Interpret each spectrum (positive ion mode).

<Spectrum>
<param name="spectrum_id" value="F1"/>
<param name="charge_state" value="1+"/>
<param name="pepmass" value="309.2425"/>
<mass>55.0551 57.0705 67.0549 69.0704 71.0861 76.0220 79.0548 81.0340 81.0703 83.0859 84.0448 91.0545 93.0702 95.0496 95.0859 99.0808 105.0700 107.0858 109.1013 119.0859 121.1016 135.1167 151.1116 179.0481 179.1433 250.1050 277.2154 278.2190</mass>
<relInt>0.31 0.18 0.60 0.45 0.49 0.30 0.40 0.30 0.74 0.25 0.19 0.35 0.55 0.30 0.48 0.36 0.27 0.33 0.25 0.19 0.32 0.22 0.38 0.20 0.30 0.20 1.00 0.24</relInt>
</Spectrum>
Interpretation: The ion is C19H33O3+. RT = 2.4 min.
Peaks: 55.0551 C4H7+; 57.0705 C4H9+; 67.0549 C5H7+; 69.0704 C5H9+; 71.0861 C5H11+; 79.0548 C6H7+; 81.0340 C5H5O+; 81.0703 C6H9+; 83.0859 C6H11+; 91.0545 C7H7+; 93.0702 C7H9+; 95.0496 C6H7O+; 95.0859 C7H11+; 99.0808 C6H11O+; 105.0700 C8H9+; 107.0858 C8H11+; 109.1013 C8H13+; 119.0859 C9H11+; 121.1016 C9H13+; 135.1167 C10H15+; 151.1116 C10H15O+; 179.1433 C12H19O+

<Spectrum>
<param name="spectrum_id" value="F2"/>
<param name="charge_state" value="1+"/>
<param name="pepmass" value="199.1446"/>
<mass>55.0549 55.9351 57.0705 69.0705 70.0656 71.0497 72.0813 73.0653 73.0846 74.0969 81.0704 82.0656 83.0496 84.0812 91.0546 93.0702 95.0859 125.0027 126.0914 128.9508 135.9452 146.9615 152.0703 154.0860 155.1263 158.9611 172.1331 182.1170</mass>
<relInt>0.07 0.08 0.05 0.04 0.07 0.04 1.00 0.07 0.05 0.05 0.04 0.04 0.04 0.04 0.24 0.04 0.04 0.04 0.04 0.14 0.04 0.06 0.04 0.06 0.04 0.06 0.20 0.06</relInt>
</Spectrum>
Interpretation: C10H19N2O2+; most likely C10H18N2O2 as [M+H]+. No structure assigned. RT = 2.4 min.
Peaks: 55.0549 C4H7+; 57.0705 C4H9+; 69.0705 C5H9+; 70.0656 C4H8N+; 72.0813 C4H10N+; 73.0653 C4H9O+; 74.0969 C4H12N+; 81.0704 C6H9+; 82.0656 C5H8N+; 84.0812 C5H10N+; 91.0546 C7H7+; 93.0702 C7H9+; 154.0860 C8H12NO2+; 172.1331 C9H18NO2+; 182.1170 C10H16NO2+

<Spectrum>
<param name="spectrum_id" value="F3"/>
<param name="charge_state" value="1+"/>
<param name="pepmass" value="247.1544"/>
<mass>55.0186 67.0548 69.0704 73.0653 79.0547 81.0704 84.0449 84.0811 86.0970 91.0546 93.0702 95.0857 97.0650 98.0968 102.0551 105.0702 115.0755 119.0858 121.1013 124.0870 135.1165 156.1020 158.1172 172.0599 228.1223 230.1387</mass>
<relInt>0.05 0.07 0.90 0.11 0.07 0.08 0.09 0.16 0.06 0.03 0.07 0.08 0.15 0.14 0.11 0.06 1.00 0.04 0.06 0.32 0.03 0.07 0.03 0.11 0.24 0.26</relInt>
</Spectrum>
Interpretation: By mass alone: 124.0870 C6H10N3+, 115.0755 C6H11O2+, 98.0968 C6H12N+, 97.0650 C6H9O+, 95.0857 C7H11+, 86.0970 C5H12N+, 84.0811 C5H10N+, 84.0449 C4H6NO+, 81.0704 C6H9+, 73.0653 C4H9O+, 69.0704 C5H9+, 67.0548 C5H7+, 55.0186 C3H3O+. RT = 2.5 min

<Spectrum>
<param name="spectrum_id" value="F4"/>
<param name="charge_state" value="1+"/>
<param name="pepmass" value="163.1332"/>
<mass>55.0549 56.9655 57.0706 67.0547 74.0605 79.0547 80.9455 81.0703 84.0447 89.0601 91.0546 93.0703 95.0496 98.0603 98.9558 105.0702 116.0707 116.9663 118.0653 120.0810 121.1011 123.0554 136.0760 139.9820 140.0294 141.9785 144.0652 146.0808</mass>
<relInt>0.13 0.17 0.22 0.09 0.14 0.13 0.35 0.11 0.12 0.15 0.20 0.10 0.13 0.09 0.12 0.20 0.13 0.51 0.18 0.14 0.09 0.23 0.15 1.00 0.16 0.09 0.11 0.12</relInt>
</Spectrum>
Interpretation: By mass alone: 89.0601 C4H9O2+, 57.0706 C4H9+. RT = 2.4 min

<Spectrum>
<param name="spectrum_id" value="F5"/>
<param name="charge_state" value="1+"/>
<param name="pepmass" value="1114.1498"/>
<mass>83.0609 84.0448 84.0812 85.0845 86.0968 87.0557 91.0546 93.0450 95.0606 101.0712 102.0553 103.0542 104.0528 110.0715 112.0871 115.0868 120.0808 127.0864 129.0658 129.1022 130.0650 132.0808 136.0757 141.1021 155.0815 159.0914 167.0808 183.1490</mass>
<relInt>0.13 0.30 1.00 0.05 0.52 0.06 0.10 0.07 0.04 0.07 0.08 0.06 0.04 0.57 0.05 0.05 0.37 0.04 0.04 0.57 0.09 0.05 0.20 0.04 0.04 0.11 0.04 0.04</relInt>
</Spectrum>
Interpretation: By mass alone: 159.0914 C10H11N2+, 136.0757 C8H10NO+, 130.0650 C9H8N+, 129.1022 C6H13N2O+, 120.0808 C8H10N+, 115.0868 C5H11N2O+, 112.0871 C5H10N3+, 110.0715 C5H8N3+, 103.0542 C8H7+, 102.0553 C4H8NO2+, 101.0712 C4H9N2O+, 93.0450 C5H5N2+, 91.0546 C7H7+, 87.0557 C3H7N2O+, 86.0968 C5H12N+, 84.0812 C5H10N+, 84.0448 C4H6NO+, 83.0609 C4H7N2+. RT = 2.5 min

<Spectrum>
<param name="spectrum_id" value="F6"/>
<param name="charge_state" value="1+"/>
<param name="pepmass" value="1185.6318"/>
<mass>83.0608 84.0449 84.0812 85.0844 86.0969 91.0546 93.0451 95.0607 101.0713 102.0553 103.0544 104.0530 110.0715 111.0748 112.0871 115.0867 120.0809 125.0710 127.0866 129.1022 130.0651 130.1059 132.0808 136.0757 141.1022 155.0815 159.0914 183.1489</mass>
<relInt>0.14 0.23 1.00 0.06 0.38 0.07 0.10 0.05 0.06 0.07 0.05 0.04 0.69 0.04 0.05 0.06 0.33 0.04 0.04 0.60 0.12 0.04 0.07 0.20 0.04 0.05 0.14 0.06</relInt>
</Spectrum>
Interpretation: By mass alone: 159.0914 C10H11N2+, 136.0757 C8H10NO+, 132.0808 C9H10N+, 130.0651 C9H8N+, 129.1022 C6H13N2O+, 120.0809 C8H10N+, 115.0867 C5H11N2O+, 110.0715 C5H8N3+, 102.0553 C4H8NO2+, 101.0713 C4H9N2O+, 95.0607 C5H7N2+, 93.0451 C5H5N2+, 91.0546 C7H7+, 86.0969 C5H12N+, 84.0812 C5H10N+, 84.0449 C4H6NO+, 83.0608 C4H7N2+. RT = 2.4 min

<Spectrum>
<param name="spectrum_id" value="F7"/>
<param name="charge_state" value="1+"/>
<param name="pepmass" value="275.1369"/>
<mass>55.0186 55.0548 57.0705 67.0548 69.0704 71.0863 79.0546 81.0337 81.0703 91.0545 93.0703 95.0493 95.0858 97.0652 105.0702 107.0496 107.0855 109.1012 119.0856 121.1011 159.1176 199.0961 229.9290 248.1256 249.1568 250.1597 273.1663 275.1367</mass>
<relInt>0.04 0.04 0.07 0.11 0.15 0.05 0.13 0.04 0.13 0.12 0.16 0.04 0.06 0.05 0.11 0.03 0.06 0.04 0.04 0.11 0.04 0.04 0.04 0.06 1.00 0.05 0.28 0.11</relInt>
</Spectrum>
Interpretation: By mass alone: 121.1011 C9H13+, 107.0855 C8H11+, 105.0702 C8H9+, 97.0652 C6H9O+, 95.0858 C7H11+, 93.0703 C7H9+, 91.0545 C7H7+, 81.0703 C6H9+, 79.0546 C6H7+, 69.0704 C5H9+, 67.0548 C5H7+, 57.0705 C4H9+. RT = 2.4 min

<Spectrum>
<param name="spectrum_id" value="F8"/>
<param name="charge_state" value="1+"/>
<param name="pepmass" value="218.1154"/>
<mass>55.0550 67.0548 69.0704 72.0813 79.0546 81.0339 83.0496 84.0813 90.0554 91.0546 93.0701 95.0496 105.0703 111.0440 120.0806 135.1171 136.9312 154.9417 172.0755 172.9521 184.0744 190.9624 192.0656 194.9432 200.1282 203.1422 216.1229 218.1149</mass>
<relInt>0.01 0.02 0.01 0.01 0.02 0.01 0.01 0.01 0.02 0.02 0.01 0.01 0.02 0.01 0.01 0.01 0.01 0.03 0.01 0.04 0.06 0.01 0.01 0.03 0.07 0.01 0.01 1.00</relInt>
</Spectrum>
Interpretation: By mass alone: 135.1171 C10H15+, 120.0806 C8H10N+, 111.0440 C6H7O2+, 105.0703 C8H9+, 95.0496 C6H7O+, 93.0701 C7H9+, 91.0546 C7H7+, 90.0554 C3H8NO2+, 84.0813 C5H10N+, 83.0496 C5H7O+, 81.0339 C5H5O+, 79.0546 C6H7+, 72.0813 C4H10N+, 69.0704 C5H9+, 67.0548 C5H7+, 55.0550 C4H7+. RT = 2.4 min

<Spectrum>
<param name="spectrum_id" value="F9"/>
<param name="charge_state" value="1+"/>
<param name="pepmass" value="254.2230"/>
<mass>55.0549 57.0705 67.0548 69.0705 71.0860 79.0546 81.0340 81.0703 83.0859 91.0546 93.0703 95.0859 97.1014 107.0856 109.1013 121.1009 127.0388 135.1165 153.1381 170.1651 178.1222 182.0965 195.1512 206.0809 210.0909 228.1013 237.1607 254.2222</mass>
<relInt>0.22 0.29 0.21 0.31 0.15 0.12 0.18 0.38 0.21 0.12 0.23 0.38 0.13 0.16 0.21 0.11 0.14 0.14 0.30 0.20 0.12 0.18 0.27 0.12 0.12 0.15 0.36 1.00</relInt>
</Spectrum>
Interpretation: Mass differences fit C3H9N to 195.1512. By mass alone: 170.1651 C9H20N3+, 135.1165 C10H15+, 121.1009 C9H13+, 109.1013 C8H13+, 107.0856 C8H11+, 97.1014 C7H13+, 95.0859 C7H11+, 93.0703 C7H9+, 83.0859 C6H11+, 81.0703 C6H9+, 81.0340 C5H5O+, 79.0546 C6H7+, 71.0860 C5H11+, 69.0705 C5H9+, 67.0548 C5H7+, 57.0705 C4H9+, 55.0549 C4H7+. RT = 2.4 min

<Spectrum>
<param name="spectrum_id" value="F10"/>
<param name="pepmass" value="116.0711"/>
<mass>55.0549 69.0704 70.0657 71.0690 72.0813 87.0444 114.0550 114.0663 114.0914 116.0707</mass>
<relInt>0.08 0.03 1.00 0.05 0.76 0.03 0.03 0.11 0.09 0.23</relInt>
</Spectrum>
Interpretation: Tentatively Proline, O=C(O)C1CCCN1 (C5H9NO2, [M+H]+). RT = 2.4 min.
Candidates for C5H9NO2 [M+H]+, with the chance of each: Proline, O=C(O)C1CCCN1 (68%); 2-imino-3-methylbutanoic acid, CC(C)C(=N)C(=O)O (4%); 2-(prop-1-enylamino)acetic acid, CC=CNCC(=O)O (3%); none of these (25%)
Peaks: 55.0549 C4H7+; 70.0657 C4H8N+; 72.0813 C4H10N+; 116.0707 C5H10NO2+ precursor

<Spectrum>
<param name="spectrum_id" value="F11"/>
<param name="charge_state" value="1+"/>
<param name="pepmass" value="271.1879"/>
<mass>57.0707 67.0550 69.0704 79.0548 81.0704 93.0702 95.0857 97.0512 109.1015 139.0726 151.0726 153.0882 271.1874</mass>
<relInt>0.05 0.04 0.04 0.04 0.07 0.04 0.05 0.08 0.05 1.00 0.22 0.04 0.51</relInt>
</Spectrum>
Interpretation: By mass alone: 97.0512 C3H5N4+. RT = 2.4 min

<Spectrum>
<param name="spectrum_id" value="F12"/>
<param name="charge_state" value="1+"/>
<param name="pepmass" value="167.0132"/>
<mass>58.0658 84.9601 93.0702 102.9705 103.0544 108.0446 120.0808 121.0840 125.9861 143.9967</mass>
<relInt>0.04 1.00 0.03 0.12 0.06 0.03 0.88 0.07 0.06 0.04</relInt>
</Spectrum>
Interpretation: Reads as calcium adduct ion (CaC5H7N2O2+). This scan alone may not settle the call. RT = 2.4 min

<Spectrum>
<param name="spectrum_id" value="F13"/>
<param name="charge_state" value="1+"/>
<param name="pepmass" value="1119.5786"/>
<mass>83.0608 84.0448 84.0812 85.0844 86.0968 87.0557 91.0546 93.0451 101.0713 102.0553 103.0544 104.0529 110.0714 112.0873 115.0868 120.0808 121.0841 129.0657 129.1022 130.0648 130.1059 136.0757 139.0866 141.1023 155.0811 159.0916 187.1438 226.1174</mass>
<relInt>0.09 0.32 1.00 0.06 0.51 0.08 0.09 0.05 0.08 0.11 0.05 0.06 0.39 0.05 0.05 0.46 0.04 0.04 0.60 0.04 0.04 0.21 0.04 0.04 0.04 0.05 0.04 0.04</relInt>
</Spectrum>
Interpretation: By mass alone: 159.0916 C10H11N2+, 136.0757 C8H10NO+, 129.1022 C6H13N2O+, 120.0808 C8H10N+, 110.0714 C5H8N3+, 103.0544 C8H7+, 102.0553 C4H8NO2+, 101.0713 C4H9N2O+, 91.0546 C7H7+, 87.0557 C3H7N2O+, 86.0968 C5H12N+, 84.0812 C5H10N+, 84.0448 C4H6NO+, 83.0608 C4H7N2+. RT = 2.4 min

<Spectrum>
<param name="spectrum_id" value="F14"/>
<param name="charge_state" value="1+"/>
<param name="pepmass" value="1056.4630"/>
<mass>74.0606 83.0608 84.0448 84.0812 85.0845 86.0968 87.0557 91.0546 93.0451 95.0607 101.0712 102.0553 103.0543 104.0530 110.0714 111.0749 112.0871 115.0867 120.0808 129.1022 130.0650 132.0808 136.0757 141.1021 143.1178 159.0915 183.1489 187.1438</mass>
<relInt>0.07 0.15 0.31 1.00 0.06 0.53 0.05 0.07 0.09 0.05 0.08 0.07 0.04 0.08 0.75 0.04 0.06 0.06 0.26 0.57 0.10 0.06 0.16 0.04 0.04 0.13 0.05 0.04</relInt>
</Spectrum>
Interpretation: By mass alone: 159.0915 C10H11N2+, 136.0757 C8H10NO+, 132.0808 C9H10N+, 130.0650 C9H8N+, 129.1022 C6H13N2O+, 120.0808 C8H10N+, 115.0867 C5H11N2O+, 112.0871 C5H10N3+, 110.0714 C5H8N3+, 102.0553 C4H8NO2+, 101.0712 C4H9N2O+, 93.0451 C5H5N2+, 91.0546 C7H7+, 86.0968 C5H12N+, 84.0812 C5H10N+, 84.0448 C4H6NO+, 83.0608 C4H7N2+, 74.0606 C3H8NO+. RT = 2.4 min

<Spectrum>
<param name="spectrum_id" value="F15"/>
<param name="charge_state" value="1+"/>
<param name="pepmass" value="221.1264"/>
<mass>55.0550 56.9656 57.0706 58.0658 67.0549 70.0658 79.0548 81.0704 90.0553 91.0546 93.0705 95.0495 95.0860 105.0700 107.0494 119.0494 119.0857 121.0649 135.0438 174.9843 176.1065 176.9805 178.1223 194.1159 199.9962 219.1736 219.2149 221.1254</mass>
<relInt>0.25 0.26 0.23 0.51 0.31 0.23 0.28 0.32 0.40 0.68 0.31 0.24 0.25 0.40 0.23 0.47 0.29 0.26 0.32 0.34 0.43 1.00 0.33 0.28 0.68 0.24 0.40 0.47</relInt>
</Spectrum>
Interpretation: Best ion formula, uncertain: C10H18N2NaO2+. Another ion of the same compound would help confirm this. RT = 2.4 min.
Peaks: 55.0550 C4H7+; 57.0706 C4H9+; 58.0658 C3H8N+; 67.0549 C5H7+; 70.0658 C4H8N+; 79.0548 C6H7+; 81.0704 C6H9+; 90.0553 C3H8NO2+; 91.0546 C7H7+; 93.0705 C7H9+; 95.0495 C6H7O+; 95.0860 C7H11+; 105.0700 C8H9+; 107.0494 C7H7O+; 119.0494 C8H7O+; 119.0857 C9H11+; 121.0649 C8H9O+; 194.1159 C9H17NNaO2+; 221.1254 C10H18N2NaO2+ precursor

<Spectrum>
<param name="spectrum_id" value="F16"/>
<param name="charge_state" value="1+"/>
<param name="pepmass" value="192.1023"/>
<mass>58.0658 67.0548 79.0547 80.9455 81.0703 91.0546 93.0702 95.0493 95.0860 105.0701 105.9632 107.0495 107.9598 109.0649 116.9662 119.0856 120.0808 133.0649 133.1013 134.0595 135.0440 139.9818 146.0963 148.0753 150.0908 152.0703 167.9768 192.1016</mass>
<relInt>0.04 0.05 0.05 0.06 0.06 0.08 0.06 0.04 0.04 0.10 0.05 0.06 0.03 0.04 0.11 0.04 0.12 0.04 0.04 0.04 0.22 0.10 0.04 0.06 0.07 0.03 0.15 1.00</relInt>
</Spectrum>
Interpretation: Best ion formula, uncertain: C11H14NO2+. Another ion of the same compound would help confirm this. RT = 2.4 min.
Peaks: 58.0658 C3H8N+; 67.0548 C5H7+; 79.0547 C6H7+; 81.0703 C6H9+; 91.0546 C7H7+; 93.0702 C7H9+; 95.0493 C6H7O+; 95.0860 C7H11+; 105.0701 C8H9+; 107.0495 C7H7O+; 109.0649 C7H9O+; 119.0856 C9H11+; 120.0808 C8H10N+; 133.0649 C9H9O+; 133.1013 C10H13+; 134.0595 C8H8NO+; 135.0440 C8H7O2+; 146.0963 C10H12N+; 148.0753 C9H10NO+; 150.0908 C9H12NO+; 152.0703 C8H10NO2+; 192.1016 C11H14NO2+ precursor

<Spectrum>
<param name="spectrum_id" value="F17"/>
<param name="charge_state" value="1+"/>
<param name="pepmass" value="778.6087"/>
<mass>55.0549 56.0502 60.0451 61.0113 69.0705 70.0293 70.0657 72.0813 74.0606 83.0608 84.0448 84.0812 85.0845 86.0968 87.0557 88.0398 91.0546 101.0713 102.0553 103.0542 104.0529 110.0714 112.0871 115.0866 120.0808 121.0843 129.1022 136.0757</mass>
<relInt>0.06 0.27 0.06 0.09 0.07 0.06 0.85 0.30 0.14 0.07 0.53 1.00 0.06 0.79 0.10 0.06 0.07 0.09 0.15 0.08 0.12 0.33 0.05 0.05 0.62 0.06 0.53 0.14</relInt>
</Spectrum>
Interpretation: By mass alone: 136.0757 C8H10NO+, 129.1022 C6H13N2O+, 120.0808 C8H10N+, 110.0714 C5H8N3+, 103.0542 C8H7+, 102.0553 C4H8NO2+, 101.0713 C4H9N2O+, 91.0546 C7H7+, 88.0398 C3H6NO2+, 87.0557 C3H7N2O+, 86.0968 C5H12N+, 84.0812 C5H10N+, 84.0448 C4H6NO+, 83.0608 C4H7N2+, 74.0606 C3H8NO+, 72.0813 C4H10N+, 70.0657 C4H8N+, 70.0293 C3H4NO+, 69.0705 C5H9+, 60.0451 C2H6NO+, 56.0502 C3H6N+, 55.0549 C4H7+. RT = 2.4 min

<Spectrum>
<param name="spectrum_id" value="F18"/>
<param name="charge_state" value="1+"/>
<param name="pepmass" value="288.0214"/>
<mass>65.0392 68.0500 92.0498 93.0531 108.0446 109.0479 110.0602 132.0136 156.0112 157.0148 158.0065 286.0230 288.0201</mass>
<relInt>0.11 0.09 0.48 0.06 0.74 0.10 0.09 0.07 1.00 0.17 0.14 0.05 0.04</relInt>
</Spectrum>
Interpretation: Tentatively Cc1onc(NS(=O)(=O)c2ccc(N)cc2)c1Cl (C10H10ClN3O3S, [M+H]+). This scan alone may not settle the call. RT = 2.4 min.
Candidates for C10H10ClN3O3S [M+H]+, with the chance of each: Cc1onc(NS(=O)(=O)c2ccc(N)cc2)c1Cl (51%); none of these (49%)
Peaks: 65.0392 C5H5+; 68.0500 C4H6N+; 92.0498 C6H6N+; 108.0446 C6H6NO+; 110.0602 C6H8NO+; 156.0112 C6H6NO2S+; 288.0201 C10H11ClN3O3S+ precursor

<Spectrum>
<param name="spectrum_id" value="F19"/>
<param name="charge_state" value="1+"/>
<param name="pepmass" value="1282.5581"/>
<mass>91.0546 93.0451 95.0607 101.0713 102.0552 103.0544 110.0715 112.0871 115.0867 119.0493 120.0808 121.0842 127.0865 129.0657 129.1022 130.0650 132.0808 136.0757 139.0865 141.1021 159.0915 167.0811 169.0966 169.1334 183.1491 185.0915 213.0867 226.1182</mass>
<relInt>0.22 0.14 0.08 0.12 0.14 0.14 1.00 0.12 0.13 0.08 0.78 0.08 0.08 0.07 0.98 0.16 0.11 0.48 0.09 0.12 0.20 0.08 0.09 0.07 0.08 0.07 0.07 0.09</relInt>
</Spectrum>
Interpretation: By mass alone: 159.0915 C10H11N2+, 136.0757 C8H10NO+, 132.0808 C9H10N+, 130.0650 C9H8N+, 129.1022 C6H13N2O+, 129.0657 C5H9N2O2+, 127.0865 C6H11N2O+, 120.0808 C8H10N+, 115.0867 C5H11N2O+, 112.0871 C5H10N3+, 110.0715 C5H8N3+, 103.0544 C8H7+, 102.0552 C4H8NO2+, 101.0713 C4H9N2O+, 95.0607 C5H7N2+, 93.0451 C5H5N2+, 91.0546 C7H7+. RT = 2.5 min

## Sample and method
Mass spectrometer: Q Exactive Plus
Sample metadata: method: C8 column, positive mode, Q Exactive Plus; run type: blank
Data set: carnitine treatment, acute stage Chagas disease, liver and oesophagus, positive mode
